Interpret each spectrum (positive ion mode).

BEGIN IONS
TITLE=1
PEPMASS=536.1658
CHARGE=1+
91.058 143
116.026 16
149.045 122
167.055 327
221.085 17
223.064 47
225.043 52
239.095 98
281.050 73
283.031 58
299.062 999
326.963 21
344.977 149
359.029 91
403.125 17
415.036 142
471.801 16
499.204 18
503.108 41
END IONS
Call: Reads as siloxane background ion. Estimated probability 0.95. Retention 10.9 min.

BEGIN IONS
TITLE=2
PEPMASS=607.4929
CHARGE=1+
78.907 65
85.101 999 C6H13+
99.117 120 C7H15+
109.101 74 C8H13+
137.060 288 C8H9O2+
141.165 64 C10H21+
277.180 254 C17H25O3+
349.861 63
530.153 62
607.489 264 precursor
END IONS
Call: Ion formula probably C37H67O6+. Estimated probability 0.53. Retention 10.5 min.

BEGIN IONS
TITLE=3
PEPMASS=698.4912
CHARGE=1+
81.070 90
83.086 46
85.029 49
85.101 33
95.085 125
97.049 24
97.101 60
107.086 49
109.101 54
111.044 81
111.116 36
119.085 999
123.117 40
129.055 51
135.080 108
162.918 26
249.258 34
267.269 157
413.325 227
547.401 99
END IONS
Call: Candidate ion formulas, none certain: C42H69NO5P+ (score 0.20, explains 95%). Fragments with one fitting formula: 135.080 C9H11O+, 129.055 C6H9O3+, 119.085 C9H11+, 111.044 C6H7O2+, 109.101 C8H13+, 97.101 C7H13+, 95.085 C7H11+, 81.070 C6H9+. Retention 10.6 min.

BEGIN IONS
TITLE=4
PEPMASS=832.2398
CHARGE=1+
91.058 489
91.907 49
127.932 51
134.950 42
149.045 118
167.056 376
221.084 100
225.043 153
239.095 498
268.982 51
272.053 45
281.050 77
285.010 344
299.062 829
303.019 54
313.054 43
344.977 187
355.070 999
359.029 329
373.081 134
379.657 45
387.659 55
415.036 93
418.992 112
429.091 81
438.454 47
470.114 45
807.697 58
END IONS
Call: Reads as siloxane background ion. Estimated probability 0.95. Retention 10.3 min.

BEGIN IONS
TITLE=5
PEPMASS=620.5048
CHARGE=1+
79.054 157 C6H7+
81.070 999 C6H9+
83.086 68 C6H11+
91.054 176 C7H7+
93.070 177 C7H9+
95.085 508 C7H11+
105.070 265 C8H9+
107.086 124 C8H11+
109.101 225 C8H13+
117.070 102 C9H9+
119.085 206 C9H11+
121.101 72 C9H13+
123.117 96 C9H15+
131.086 167 C10H11+
133.101 189 C10H13+
135.117 134 C10H15+
145.101 317 C11H13+
147.117 156 C11H15+
159.117 263 C12H15+
161.133 72 C12H17+
173.133 189 C13H17+
175.149 80 C13H19+
231.211 107 C17H27+
257.226 596 C19H29+
274.253 871 C19H32N+
275.237 142 C19H31O+
292.264 131 C19H34NO+
584.486 73
END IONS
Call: Ion formula probably C41H66NO3+. Estimated probability 0.82. Retention 10.0 min.

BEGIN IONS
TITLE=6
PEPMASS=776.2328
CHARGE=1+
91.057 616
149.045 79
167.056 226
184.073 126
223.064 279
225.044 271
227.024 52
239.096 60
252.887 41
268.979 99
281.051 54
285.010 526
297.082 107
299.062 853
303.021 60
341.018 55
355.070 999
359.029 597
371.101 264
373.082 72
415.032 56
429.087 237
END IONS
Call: Reads as siloxane background ion. Estimated probability 0.95. Retention 10.3 min.

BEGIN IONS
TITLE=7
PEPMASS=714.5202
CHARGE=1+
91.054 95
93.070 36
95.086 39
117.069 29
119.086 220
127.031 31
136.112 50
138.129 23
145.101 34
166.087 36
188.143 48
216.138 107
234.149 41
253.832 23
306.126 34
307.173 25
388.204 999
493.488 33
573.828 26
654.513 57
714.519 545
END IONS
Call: Candidate ion formulas, none certain: C36H78NO8P2+ (score 0.18, explains 91%). Fragments with one fitting formula: 119.086 C9H11+, 91.054 C7H7+. Retention 10.6 min.

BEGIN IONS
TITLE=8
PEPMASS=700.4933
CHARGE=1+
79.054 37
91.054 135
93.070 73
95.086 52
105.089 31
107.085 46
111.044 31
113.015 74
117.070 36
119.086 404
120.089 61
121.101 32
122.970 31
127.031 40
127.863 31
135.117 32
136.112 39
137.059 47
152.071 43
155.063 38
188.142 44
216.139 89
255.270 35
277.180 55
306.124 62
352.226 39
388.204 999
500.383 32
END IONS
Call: Fragments with one fitting formula: 119.086 C9H11+, 95.086 C7H11+, 93.070 C7H9+, 91.054 C7H7+. Retention 10.2 min.

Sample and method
Organism or sample type: Tunicata
Instrument: Q Exactive
Study design: Didemnid tunicates were collected around Algoa Bay, extracted for untargeted LC-MS/MS. The data were used for feature-based molecular networking and GNPS ion identity networking to explore natural products across tunicate species and sites.
Preparation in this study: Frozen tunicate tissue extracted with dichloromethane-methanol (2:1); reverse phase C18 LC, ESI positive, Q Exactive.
Extract: dichloromethane-methanol (2:1)
Strain: Didemnum sp - Yellow
Method: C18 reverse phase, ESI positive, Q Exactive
Material: tunicate tissue
Data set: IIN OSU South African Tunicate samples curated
